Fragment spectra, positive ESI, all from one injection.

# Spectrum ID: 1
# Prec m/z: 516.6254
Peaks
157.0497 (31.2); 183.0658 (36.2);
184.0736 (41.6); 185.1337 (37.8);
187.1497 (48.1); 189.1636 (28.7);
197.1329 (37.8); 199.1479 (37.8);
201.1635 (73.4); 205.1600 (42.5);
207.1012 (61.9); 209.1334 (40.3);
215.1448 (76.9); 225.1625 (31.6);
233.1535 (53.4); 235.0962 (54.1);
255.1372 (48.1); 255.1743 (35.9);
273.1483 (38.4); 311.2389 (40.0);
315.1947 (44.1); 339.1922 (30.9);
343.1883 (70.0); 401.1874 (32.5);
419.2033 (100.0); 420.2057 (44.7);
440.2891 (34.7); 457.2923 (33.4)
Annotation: Unassigned. Eluted at 11.3 min.

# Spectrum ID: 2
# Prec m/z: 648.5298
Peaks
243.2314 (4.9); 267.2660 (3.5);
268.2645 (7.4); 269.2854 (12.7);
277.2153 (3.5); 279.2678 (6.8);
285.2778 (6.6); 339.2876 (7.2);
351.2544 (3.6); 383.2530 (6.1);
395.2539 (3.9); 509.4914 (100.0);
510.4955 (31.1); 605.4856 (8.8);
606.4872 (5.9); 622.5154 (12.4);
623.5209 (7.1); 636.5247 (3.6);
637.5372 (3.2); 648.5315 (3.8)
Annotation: Tentative formulas, best first: C36H75NO6P+ 0.53. Under C36H75NO6P+: peaks explained: 622.5154 C34H73NO6P+, 606.4872 C33H69NO6P+, 605.4856 C34H70O6P+, 509.4914 C33H65O3+, 383.2530 C18H40O6P+, 339.2876 C21H39O3+, 285.2778 C18H37O2+, 279.2678 C19H35O+, 269.2854 C18H37O+, 268.2645 C17H34NO+, 243.2314 C15H31O2+. Eluted at 18.1 min.

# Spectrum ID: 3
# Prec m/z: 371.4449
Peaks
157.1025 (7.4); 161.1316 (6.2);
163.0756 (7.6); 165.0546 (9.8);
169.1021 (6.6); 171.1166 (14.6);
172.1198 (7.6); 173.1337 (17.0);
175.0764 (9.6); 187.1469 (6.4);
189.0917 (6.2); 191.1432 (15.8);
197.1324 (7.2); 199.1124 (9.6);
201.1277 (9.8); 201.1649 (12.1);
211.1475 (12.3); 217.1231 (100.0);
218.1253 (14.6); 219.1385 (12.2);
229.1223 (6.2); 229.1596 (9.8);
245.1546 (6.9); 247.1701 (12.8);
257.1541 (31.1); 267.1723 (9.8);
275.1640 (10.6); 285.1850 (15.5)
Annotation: Low-mass fragments fit 171.1166 C13H15+, 169.1021 C13H13+. Eluted at 15.5 min.

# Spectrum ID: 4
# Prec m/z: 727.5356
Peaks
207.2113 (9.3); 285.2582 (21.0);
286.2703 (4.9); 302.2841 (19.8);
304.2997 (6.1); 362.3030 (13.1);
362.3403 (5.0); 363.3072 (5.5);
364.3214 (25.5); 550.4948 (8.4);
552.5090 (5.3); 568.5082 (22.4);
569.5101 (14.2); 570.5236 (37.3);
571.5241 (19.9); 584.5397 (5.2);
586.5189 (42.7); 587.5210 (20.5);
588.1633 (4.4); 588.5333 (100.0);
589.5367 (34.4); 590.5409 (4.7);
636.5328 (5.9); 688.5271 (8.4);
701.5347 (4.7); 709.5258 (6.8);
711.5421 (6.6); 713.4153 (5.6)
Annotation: C40H76N2O7P+; most likely C40H75N2O7P as [M+H]+. No structure assigned. Eluted at 15.7 min.
Annotated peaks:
  m/z 207.2113 C15H27+
  m/z 285.2582 C21H33+
  m/z 302.2841 C21H36N+
  m/z 304.2997 C21H38N+
  m/z 362.3403 C24H44NO+
  m/z 364.3214 C23H42NO2+
  m/z 568.5082 C38H66NO2+
  m/z 570.5236 C38H68NO2+
  m/z 584.5397 C39H70NO2+
  m/z 586.5189 C38H68NO3+
  m/z 588.5333 C38H70NO3+
  m/z 688.5271 C38H75NO7P+ (loss of C2HN)
  m/z 709.5258 C40H74N2O6P+ (loss of H2O)

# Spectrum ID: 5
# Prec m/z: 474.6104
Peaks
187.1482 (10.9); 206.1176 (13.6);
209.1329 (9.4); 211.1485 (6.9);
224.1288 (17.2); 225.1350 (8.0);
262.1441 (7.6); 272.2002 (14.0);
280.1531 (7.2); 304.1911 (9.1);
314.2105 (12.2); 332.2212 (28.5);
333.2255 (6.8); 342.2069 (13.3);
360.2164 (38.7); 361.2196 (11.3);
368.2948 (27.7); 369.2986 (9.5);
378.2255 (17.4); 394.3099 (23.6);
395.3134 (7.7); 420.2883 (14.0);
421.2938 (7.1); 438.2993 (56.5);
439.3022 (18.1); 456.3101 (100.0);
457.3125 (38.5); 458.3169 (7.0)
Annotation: Unknown. Eluted at 10.8 min.

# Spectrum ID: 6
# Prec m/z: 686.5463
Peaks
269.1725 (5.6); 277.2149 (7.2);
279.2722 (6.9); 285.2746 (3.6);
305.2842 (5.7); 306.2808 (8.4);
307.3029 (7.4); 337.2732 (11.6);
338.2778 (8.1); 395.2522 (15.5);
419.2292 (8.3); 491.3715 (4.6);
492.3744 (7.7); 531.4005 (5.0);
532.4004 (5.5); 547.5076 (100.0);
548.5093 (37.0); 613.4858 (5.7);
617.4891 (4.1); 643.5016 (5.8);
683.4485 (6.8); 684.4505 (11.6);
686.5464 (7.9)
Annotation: Reads as inorganic or metal-containing ion. A better scan would help confirm this. Eluted at 17.3 min.

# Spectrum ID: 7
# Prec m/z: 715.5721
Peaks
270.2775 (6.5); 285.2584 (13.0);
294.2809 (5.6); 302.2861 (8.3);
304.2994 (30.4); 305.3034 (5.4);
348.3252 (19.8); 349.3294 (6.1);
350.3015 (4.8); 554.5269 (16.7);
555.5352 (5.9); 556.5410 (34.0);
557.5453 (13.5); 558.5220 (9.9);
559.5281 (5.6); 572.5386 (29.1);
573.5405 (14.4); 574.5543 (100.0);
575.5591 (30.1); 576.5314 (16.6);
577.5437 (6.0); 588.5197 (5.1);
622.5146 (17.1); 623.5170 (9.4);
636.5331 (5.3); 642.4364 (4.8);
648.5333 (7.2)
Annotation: A weak lead: PE-Cer 38:2;O2, C40H79N2O6P, [M+H]+. Eluted at 18.9 min.
Annotated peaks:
  m/z 270.2775 C17H36NO+
  m/z 285.2584 C21H33+
  m/z 294.2809 C19H36NO+
  m/z 302.2861 C21H36N+
  m/z 304.2994 C21H38N+
  m/z 348.3252 C23H42NO+
  m/z 554.5269 C38H68NO+
  m/z 558.5220 C37H68NO2+
  m/z 572.5386 C38H70NO2+
  m/z 574.5543 C38H72NO2+
  m/z 576.5314 C37H70NO3+
  m/z 622.5146 C34H73NO6P+ (loss of C6H7N)
  m/z 623.5170 C38H72O4P+ (loss of C2H8N2O2)
  m/z 636.5331 C35H75NO6P+ (loss of C5H5N)
  m/z 648.5333 C36H75NO6P+ (loss of C4H5N)

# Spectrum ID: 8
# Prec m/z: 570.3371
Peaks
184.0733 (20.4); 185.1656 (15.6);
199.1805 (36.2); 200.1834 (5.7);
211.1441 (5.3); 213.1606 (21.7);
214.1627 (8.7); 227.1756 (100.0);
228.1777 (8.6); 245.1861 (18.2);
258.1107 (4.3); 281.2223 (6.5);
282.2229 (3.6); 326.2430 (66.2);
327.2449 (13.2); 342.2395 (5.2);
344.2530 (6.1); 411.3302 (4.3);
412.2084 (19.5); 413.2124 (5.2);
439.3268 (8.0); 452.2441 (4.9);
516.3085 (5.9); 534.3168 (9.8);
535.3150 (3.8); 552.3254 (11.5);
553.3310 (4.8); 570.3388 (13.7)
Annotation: Mass differences fit H2O to 552.3254. Tentative formulas, best first: C28H48N3O9+ 0.19. Eluted at 6.6 min.

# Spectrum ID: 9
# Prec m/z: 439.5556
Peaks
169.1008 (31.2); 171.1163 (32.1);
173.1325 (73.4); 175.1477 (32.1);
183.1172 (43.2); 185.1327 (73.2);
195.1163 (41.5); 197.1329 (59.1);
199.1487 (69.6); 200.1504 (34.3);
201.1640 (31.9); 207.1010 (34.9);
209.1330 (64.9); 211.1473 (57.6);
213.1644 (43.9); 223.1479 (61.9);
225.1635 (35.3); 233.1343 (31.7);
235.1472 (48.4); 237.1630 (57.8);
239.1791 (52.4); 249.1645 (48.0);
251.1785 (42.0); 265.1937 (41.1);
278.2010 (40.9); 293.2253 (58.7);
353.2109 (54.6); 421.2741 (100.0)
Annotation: Low-mass fragments fit 173.1325 C13H17+, 169.1008 C13H13+. Eluted at 13.3 min.

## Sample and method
Species: Sorangium cellulosum
Acquired on: maXis 4G
Preparation in this study: Culture extracts (pools of three biological replicates) and medium blank extracts; LC-MS on maXis 4G qTOF, auto-MS2 versus SPL-MS2 acquisition.
Medium: A medium
Method: SPL-MS2
Extract: culture extract
Strain: So ceGT47
Study: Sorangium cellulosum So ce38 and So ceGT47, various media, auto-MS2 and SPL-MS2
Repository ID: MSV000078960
